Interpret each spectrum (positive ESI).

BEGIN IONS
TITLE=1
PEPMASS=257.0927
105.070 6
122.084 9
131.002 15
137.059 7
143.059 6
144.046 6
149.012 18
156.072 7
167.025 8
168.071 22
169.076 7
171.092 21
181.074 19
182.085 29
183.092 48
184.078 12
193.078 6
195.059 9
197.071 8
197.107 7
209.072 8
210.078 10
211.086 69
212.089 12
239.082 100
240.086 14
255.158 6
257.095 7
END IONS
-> Likely formula C14H12N2O3 ([M+H]+, ion C14H13N2O3+). Retention 4.6 min.

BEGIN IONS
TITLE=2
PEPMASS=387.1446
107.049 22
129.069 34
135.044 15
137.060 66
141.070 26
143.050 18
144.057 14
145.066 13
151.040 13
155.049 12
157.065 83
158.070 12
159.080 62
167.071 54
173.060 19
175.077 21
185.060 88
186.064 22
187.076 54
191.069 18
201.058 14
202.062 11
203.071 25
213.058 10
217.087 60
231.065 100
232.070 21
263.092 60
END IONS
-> Ranked ion formulas (unconfirmed): C14H23N6O5S+ (score 0.10, explains 95%). Small ions: 144.057 C8H6N3+, 141.070 C11H9+. Retention 4.8 min.

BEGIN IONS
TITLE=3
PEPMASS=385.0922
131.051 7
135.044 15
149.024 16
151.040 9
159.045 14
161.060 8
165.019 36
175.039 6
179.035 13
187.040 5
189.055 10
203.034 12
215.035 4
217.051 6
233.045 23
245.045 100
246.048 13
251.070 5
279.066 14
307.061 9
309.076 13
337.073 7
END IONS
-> Likely formula C20H16O8 ([M+H]+, ion C20H17O8+). Retention 4.9 min.

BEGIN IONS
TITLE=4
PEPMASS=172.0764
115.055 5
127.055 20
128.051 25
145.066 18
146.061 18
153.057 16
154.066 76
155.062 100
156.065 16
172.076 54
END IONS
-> Precursor loses H2O to 154.066, HCN to 145.066, CH3NO to 127.055. Small ions: 127.055 C10H7+. Retention 4.1 min.

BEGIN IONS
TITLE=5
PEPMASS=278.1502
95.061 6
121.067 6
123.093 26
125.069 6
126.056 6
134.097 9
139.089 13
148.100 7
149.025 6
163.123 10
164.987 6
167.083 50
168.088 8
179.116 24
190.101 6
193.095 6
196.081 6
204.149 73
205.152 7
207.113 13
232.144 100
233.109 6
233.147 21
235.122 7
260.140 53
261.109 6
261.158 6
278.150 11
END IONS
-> Likely formula C14H19N3O3 ([M+H]+, ion C14H20N3O3+). Retention 4.0 min.

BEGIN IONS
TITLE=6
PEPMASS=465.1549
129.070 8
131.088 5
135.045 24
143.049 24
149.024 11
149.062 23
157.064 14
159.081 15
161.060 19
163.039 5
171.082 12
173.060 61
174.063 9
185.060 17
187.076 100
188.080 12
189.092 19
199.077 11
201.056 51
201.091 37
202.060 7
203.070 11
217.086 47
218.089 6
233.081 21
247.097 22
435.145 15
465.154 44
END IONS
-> Ion formula probably C26H25O8+. Retention 3.9 min.
Peak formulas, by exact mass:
  129.070 C10H9+
  135.045 C8H7O2+
  149.024 C8H5O3+
  149.062 C9H9O2+
  159.081 C11H11O+
  161.060 C10H9O2+
  163.039 C9H7O3+
  171.082 C12H11O+
  173.060 C11H9O2+
  187.076 C12H11O2+
  189.092 C12H13O2+
  199.077 C13H11O2+
  201.056 C12H9O3+
  247.097 C14H15O4+
  435.145 C25H23O7+ loss of CH2O
  465.154 C26H25O8+ precursor

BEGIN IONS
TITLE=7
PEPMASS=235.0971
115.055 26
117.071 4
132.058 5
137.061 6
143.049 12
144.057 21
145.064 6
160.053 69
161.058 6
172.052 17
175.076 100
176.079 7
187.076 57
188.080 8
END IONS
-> Precursor loses C2H4O2 to 175.076. Small ions: 115.055 C9H7+. Retention 4.7 min.

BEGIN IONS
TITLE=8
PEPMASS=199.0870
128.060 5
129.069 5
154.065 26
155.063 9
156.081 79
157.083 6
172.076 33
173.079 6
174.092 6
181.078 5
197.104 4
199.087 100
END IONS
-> Ion formula probably C12H11N2O+. The call may need more than this one scan. Retention 3.7 min.
Peak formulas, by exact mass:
  156.081 C11H10N+ loss of HNCO
  172.076 C11H10NO+ loss of HCN
  181.078 C12H9N2+ loss of H2O
  199.087 C12H11N2O+ precursor
Chance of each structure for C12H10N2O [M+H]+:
  OCc1nccc2c1[nH]c1ccccc12 0.14
  9H-pyrido[3,4-b]indol-3-ylmethanol, OCc1cc2c(cn1)[nH]c1ccccc12 0.09
  something else 0.77

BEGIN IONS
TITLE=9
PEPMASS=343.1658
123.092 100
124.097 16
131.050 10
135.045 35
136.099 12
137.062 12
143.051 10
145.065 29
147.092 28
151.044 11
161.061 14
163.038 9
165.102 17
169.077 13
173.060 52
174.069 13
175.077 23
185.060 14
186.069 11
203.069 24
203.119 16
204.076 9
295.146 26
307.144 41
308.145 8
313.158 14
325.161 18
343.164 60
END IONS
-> Small ions: 147.092 C9H11N2+, 123.092 C7H11N2+. Retention 4.8 min.

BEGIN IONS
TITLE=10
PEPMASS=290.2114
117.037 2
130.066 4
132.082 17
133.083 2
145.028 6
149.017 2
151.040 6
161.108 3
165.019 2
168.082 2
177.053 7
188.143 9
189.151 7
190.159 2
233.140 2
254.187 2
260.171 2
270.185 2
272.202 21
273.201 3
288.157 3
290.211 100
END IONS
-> Precursor loses H2O to 272.202. Small ions: 132.082 C9H10N+, 130.066 C9H8N+. Retention 4.6 min.

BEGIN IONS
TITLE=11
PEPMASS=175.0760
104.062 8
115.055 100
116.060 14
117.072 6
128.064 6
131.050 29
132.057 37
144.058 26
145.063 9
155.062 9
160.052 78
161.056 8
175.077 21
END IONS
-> Composition C11H11O2+; not identified further. This scan alone may not settle the call. Retention 4.7 min.
Peak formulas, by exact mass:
  115.055 C9H7+ loss of C2H4O2
  131.050 C9H7O+ loss of C2H4O
  132.057 C9H8O+•
  144.058 C10H8O+•
  160.052 C10H8O2+•
  175.077 C11H11O2+ precursor
Chance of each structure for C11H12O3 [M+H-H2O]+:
  2-methoxy-6-[(E)-prop-1-enyl]benzoic acid, CC=Cc1cccc(OC)c1C(=O)O 0.08
  5-methoxy-1,2-dihydronaphthalene-1,2-diol, COc1cccc2c1C=CC(O)C2O 0.06
  4-hydroxy-5-methoxy-3,4-dihydro-2H-naphthalen-1-one, COc1cccc2c1C(O)CCC2=O 0.04
  Dehydrozingerone, COc1cc(C=CC(C)=O)ccc1O 0.03
  something else 0.79

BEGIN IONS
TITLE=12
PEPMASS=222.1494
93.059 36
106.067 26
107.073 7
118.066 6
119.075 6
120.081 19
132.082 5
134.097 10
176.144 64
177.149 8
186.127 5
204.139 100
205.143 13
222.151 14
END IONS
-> Ion formula probably C13H20NO2+. The call may need more than this one scan. Retention 3.3 min.

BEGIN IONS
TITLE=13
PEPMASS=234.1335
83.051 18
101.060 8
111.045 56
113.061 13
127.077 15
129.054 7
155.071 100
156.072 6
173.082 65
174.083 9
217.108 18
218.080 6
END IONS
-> Tentatively Lactone G (AA-DEG), O=C1CCCCC(=O)OCCOCCO1 (C10H16O5, [M+NH4]+). Retention 3.5 min.
Peak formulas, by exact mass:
  101.060 C5H9O2+
  111.045 C6H7O2+
  113.061 C6H9O2+
  155.071 C8H11O3+ loss of C2H9NO2
  173.082 C8H13O4+ loss of C2H7NO
  217.108 C10H17O5+ loss of NH3
Chance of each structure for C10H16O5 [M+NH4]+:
  Lactone G (AA-DEG), O=C1CCCCC(=O)OCCOCCO1 0.68
  6-O-ethenyl 1-O-(2-hydroxyethyl) hexanedioate, C=COC(=O)CCCCC(=O)OCCO 0.07
  6-(2-ethenoxyethoxy)-6-oxohexanoic acid, C=COCCOC(=O)CCCCC(=O)O 0.04
  8-(2-hydroxyethoxy)-1,4-dioxaspiro[4.5]decan-6-one, O=C1CC(OCCO)CCC12OCCO2 0.03
  something else 0.18

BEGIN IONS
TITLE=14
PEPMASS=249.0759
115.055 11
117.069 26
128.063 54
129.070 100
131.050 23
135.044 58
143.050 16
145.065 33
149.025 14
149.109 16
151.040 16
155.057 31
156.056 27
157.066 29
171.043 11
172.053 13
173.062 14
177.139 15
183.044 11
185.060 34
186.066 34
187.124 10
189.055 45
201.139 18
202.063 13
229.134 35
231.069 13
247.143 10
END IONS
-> Likely formula C13H12O5 ([M+H]+, ion C13H13O5+). Retention 4.4 min.
Peak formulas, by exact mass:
  115.055 C9H7+
  128.063 C10H8+•
  129.070 C10H9+
  131.050 C9H7O+
  135.044 C8H7O2+
  143.050 C10H7O+
  145.065 C10H9O+
  149.025 C8H5O3+
  151.040 C8H7O3+ loss of C5H6O2
  157.066 C11H9O+ loss of C2H4O4
  172.053 C11H8O2+•
  185.060 C12H9O2+ loss of CH2O2 + H2O
  189.055 C11H9O3+ loss of C2H4O2
Chance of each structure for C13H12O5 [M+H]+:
  O=C1OCC2C1Cc1cc3c(cc1C2O)OCO3 0.15
  O=C1OCC2C1COC2c1ccc2c(c1)OCO2 0.11
  OCC1=C(CO)C2OC1c1cc3c(cc12)OCO3 0.07
  something else 0.67

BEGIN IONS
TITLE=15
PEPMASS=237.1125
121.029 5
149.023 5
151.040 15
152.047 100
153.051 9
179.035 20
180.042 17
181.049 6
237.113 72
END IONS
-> Ion formula probably C13H17O4+. Retention 4.9 min.
Peak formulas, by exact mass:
  121.029 C7H5O2+
  149.023 C8H5O3+ loss of C5H12O
  151.040 C8H7O3+ loss of C5H10O
  152.047 C8H8O3+•
  179.035 C9H7O4+ loss of C4H10
  237.113 C13H17O4+ precursor
Chance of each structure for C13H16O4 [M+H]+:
  COC1=C(OC)C(=O)C(CC=C(C)C)=CC1=O 0.13
  1-(2,4,6-trimethoxyphenyl)but-2-en-1-one, CC=CC(=O)c1c(OC)cc(OC)cc1OC 0.06
  CCc1c(O)cc(OC)c2c1OC(C)CC2=O 0.05
  methyl 3-methoxy-4-(2-methylprop-1-enoxy)benzoate, COC(=O)c1ccc(OC=C(C)C)c(OC)c1 0.04
  something else 0.72

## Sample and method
Source given for the study: food metagenome
Instrument: maXis
Study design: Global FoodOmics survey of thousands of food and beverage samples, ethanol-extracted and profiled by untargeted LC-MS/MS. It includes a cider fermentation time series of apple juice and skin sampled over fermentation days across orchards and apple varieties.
Extract: ethanol-water
Method: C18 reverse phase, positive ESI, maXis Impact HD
Material: food
Dataset: GFOP - Food - Plate1-26;28
MassIVE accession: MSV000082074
